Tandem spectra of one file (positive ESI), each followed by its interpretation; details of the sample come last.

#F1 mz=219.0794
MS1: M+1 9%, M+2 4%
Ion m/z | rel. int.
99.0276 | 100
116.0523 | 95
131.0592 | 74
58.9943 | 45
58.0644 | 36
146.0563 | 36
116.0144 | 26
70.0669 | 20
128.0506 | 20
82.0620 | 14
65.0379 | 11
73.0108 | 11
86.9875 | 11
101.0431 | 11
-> C8H15N2O3S+; most likely C8H14N2O3S as [M+H]+. No structure assigned. Elutes at 221 s.
Chance of each structure for C8H14N2O3S [M+H]+: CC1(C)NC(C(=O)NCC(=O)O)CS1 (in silico), p=0.11; CCC1NC(C(=O)NCC(=O)O)CS1 (in silico), p=0.06; C=CCSCC(N)C(=O)NCC(=O)O (in silico), p=0.03; none of these, p=0.80
Assigned peaks: m/z 58.0644 C3H8N+ (loss of C5H7NO3S); m/z 58.9943 C2H3S+ (loss of C6H12N2O3); m/z 65.0379 C5H5+ (loss of C3H10N2O3S); m/z 73.0108 C3H5S+ (loss of C5H10N2O3); m/z 101.0431 C5H9S+ (loss of C3H6N2O3); m/z 116.0523 C5H10NS+ (loss of C3H5NO3); m/z 131.0592 C8H7N2+ (loss of H8O3S)

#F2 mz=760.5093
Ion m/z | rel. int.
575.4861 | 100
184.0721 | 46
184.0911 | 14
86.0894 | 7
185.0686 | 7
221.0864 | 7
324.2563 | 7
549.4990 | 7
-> C40H75NO10P+; most likely C40H74NO10P as [M+H]+. No structure assigned. Class: Glycerophospholipids. The spectrum may be mixed. Elutes at 200 s.
Assigned peaks: m/z 184.0721 C5H15NO4P+; m/z 575.4861 C33H67O7+ (loss of C7H8NO3P)

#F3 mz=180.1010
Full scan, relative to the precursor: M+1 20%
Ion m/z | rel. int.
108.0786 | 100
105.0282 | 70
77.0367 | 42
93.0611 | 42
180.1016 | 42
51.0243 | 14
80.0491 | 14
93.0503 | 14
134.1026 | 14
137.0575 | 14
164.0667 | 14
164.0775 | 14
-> Ion formula probably C10H14NO2+. Some main peaks are unassigned, so the spectrum may be mixed. Elutes at 217 s.

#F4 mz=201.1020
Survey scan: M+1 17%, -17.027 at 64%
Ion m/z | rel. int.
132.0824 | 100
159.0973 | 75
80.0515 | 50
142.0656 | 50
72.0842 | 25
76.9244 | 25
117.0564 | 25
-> Ion formula probably C12H13N2O+. A better scan would help confirm this. Some main peaks are unassigned, so the spectrum may be mixed. Elutes at 201 s.

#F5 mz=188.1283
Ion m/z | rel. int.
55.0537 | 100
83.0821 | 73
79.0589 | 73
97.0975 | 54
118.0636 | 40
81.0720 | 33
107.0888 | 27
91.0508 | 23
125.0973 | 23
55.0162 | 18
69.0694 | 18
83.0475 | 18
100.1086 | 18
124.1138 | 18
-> Ion formula probably C9H18NO3+. A better scan would help confirm this. Some main peaks are unassigned, so the spectrum may be mixed. The spectrum may be mixed. Elutes at 205 s.

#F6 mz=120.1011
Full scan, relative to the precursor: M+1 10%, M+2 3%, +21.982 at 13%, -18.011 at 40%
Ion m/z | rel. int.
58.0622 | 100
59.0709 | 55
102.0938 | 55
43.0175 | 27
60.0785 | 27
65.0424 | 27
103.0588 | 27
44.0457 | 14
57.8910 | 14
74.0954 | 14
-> Composition C5H14NO2+; not identified further. A better scan would help confirm this. Some main peaks are unassigned, so the spectrum may be mixed. Elutes at 219 s.

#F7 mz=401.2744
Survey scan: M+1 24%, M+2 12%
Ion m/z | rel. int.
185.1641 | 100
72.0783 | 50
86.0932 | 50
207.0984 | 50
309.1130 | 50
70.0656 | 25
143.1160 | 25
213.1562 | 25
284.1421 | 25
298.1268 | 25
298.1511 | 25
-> Ion formula probably C19H37N4O5+. This spectrum alone may not be enough to confirm it. Some main peaks are unassigned, so the spectrum may be mixed. Elutes at 215 s.

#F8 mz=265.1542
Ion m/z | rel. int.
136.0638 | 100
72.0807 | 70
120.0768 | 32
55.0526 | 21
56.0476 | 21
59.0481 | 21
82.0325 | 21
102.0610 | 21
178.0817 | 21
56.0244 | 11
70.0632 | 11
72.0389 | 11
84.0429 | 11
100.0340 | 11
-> Ion formula probably C14H21N2O3+. The spectrum may be mixed. Elutes at 216 s.
Chance of each structure for C14H20N2O3 [M+H]+: Valylphenylalanine, CC(C)C(N)C(=O)NC(Cc1ccccc1)C(=O)O, p=0.13; none of these, p=0.87
Assigned peaks: m/z 59.0481 C3H7O+; m/z 72.0807 C4H10N+ (loss of C10H11NO3); m/z 84.0429 C4H6NO+ (loss of C10H15NO2)

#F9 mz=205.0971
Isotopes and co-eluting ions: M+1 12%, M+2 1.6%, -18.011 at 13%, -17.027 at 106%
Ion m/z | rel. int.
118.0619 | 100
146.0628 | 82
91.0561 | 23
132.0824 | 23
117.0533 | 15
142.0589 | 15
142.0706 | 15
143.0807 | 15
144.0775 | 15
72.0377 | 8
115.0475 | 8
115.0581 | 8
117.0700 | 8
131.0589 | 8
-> Composition C11H13N2O2+; not identified further. Another ion of the same compound would help confirm this. Some main peaks are unassigned, so the spectrum may be mixed. Elutes at 209 s.

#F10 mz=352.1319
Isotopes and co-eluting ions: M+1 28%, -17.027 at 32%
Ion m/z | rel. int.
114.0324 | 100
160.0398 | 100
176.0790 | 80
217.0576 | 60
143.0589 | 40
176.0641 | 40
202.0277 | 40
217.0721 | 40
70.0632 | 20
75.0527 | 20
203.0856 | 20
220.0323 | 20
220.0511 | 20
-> Ion formula probably C16H22N3O4S+. Elutes at 215 s.
Chance of each structure: Epicillin, CC1(C)SC2C(NC(=O)C(N)C3=CCC=CC3)C(=O)N2C1C(=O)O as [M+H]+, p=0.32; Penicillin G, CC1(C)SC2C(NC(=O)Cc3ccccc3)C(=O)N2C1C(=O)O as [M+NH4]+, p=0.11; none of these, p=0.57
Assigned peaks: m/z 143.0589 C9H7N2+; m/z 160.0398 C9H6NO2+ (loss of C7H16N2O2S); m/z 202.0277 C6H8N3O3S+ (loss of C10H14O); m/z 203.0856 C8H15N2O2S+ (loss of C8H7NO2)

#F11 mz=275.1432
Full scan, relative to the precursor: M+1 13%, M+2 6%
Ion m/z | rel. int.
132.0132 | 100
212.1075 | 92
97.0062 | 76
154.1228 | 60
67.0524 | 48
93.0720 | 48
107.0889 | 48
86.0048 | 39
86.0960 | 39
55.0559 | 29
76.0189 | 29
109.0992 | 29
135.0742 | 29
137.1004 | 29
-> Composition C12H23N2O3S+; not identified further. A better scan would help confirm this. Some main peaks are unassigned, so the spectrum may be mixed. Elutes at 221 s.

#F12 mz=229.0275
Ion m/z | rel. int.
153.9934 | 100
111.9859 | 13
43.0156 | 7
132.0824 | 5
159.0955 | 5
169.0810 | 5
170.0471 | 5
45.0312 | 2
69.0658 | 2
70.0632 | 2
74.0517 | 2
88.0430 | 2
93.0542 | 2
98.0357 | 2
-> Ion formula probably C8H9N2O4S+. A better scan would help confirm this. Some main peaks are unassigned, so the spectrum may be mixed. The spectrum may be mixed. Elutes at 202 s.

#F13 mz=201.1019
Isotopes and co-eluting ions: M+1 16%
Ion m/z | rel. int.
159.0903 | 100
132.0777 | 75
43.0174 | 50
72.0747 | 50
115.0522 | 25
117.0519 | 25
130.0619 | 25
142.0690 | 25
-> Composition C12H13N2O+; not identified further. A better scan would help confirm this. Some main peaks are unassigned, so the spectrum may be mixed. Elutes at 203 s.

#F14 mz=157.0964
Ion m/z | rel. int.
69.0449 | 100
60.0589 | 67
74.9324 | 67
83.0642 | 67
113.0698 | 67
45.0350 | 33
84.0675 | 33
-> Ion formula probably C7H13N2O2+. Some main peaks are unassigned, so the spectrum may be mixed. Elutes at 218 s.

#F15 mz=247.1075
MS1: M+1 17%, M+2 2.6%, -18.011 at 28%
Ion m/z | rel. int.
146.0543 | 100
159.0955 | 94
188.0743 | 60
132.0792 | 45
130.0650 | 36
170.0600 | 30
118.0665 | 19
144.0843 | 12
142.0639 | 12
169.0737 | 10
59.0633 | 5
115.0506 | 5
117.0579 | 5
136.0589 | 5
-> Composition C13H15N2O3+; not identified further. Another ion of the same compound would help confirm this. Some main peaks are unassigned, so the spectrum may be mixed. Elutes at 202 s.

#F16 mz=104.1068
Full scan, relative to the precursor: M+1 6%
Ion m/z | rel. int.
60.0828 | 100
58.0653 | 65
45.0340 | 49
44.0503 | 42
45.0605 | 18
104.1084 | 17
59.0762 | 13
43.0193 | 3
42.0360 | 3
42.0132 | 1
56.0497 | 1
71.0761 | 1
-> Composition C5H14NO+; not identified further. A better scan would help confirm this. Elutes at 214 s.
Assigned peaks: m/z 44.0503 C2H6N+ (loss of C3H8O); m/z 45.0340 C2H5O+ (loss of C3H9N); m/z 58.0653 C3H8N+ (loss of C2H6O)

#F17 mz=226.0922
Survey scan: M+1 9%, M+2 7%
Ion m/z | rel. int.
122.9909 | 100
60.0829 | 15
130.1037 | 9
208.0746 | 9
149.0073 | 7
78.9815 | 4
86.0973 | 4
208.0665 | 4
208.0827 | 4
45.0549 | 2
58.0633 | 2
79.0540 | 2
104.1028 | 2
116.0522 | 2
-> Formula candidates: C8H20NO2S2+ (score 0.13, explains 45%). Elutes at 213 s.

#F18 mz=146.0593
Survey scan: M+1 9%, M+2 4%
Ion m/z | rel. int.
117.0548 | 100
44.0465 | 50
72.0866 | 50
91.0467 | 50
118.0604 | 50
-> Ion formula probably C9H8NO+. Some main peaks are unassigned, so the spectrum may be mixed. Elutes at 209 s.

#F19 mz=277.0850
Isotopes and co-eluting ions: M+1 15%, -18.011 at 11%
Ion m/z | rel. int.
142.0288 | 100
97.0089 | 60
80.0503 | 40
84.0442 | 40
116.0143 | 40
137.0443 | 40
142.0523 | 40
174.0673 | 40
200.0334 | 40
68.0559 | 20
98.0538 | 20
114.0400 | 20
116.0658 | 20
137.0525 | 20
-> Fragments with one fitting formula: 84.0442 C4H6NO+, 80.0503 C5H6N+. Possible markers: 84.0442 (glutamate or glutamine fragment). Elutes at 208 s.

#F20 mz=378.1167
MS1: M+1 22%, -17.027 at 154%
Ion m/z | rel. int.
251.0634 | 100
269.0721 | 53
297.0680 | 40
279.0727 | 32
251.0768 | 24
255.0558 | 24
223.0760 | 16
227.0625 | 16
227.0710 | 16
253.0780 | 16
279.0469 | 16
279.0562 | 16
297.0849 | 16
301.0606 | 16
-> Ion formula probably C18H20NO8+. A better scan would help confirm this. Elutes at 220 s.
Assigned peaks: m/z 223.0760 C15H11O2+ (loss of C3H9NO6); m/z 227.0710 C14H11O3+ (loss of C4H9NO5); m/z 251.0768 C9H15O8+ (loss of C9H5N); m/z 279.0469 C13H11O7+ (loss of C5H9NO)

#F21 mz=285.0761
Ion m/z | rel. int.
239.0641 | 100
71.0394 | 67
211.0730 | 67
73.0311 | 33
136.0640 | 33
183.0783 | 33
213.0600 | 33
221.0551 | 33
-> Ion formula probably C16H13O5+. A better scan would help confirm this. Some main peaks are unassigned, so the spectrum may be mixed. Elutes at 205 s.

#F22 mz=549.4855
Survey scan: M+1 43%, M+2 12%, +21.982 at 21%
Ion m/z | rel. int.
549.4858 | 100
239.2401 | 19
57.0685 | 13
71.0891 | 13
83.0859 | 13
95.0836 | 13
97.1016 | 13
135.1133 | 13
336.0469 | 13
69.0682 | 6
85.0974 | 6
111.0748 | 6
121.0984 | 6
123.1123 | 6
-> Ion formula probably C35H65O4+. Elutes at 200 s.

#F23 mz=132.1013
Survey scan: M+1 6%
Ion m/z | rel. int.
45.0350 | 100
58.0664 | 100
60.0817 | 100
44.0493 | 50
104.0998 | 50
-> Composition C6H14NO2+; not identified further. Elutes at 214 s.
Assigned peaks: m/z 44.0493 C2H6N+ (loss of C4H8O2); m/z 58.0664 C3H8N+ (loss of C3H6O2); m/z 60.0817 C3H10N+ (loss of C3H4O2)

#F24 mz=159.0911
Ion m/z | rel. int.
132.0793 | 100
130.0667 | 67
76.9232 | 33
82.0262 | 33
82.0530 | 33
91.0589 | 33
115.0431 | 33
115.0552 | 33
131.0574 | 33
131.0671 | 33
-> C10H11N2+; most likely C10H10N2 as [M+H]+. No structure assigned. Elutes at 204 s.

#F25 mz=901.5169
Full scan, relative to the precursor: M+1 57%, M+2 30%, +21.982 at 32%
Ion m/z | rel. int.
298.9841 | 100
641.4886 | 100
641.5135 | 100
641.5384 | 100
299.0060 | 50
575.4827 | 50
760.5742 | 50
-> Probably PI 36:2, C45H83O13P, as [M+K]+. Another ion of the same compound would help confirm this. Elutes at 200 s.

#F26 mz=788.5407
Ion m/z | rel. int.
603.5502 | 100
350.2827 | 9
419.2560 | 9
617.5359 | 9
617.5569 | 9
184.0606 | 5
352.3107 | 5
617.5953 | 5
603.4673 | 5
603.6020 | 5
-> Ion formula probably C42H79NO10P+. Elutes at 199 s.
Assigned peaks: m/z 184.0606 C8H10NO4+; m/z 603.6020 C41H79O2+ (loss of CNO8P)

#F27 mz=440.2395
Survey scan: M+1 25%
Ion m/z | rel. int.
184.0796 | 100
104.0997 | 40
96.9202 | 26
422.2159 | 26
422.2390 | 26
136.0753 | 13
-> Composition C19H39NO8P+; not identified further. A better scan would help confirm this. Some main peaks are unassigned, so the spectrum may be mixed. Elutes at 216 s.

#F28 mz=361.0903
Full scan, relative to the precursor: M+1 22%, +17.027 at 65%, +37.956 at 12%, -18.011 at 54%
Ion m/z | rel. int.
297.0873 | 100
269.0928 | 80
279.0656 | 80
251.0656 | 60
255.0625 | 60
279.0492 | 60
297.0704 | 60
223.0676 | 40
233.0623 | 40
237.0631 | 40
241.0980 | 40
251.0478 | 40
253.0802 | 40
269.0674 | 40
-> Ion formula probably C18H17O8+. Another ion of the same compound would help confirm this. Some main peaks are unassigned, so the spectrum may be mixed. Elutes at 220 s.

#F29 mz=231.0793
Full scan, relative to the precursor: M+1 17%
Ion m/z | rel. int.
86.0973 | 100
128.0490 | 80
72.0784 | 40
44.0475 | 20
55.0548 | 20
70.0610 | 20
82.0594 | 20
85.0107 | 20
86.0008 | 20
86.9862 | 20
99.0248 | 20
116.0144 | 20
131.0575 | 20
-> Fragments with one fitting formula: 86.0973 C5H12N+, 55.0548 C4H7+. Possible markers: 86.0973 (leucine or isoleucine immonium). Elutes at 221 s.

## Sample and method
Organism or sample type: Homo sapiens
Mass spectrometer: ABI Sciex 6600 TripleTOF
Sample: strain: PLC/PRF/5 (PLC) hepatocellular carcinoma cell line; genotype: wild type; material: Cultured cells; chromatography: HILIC; ACQUITY UPLC BEH Amide (100 x 2.1mm,1.7um)
Project: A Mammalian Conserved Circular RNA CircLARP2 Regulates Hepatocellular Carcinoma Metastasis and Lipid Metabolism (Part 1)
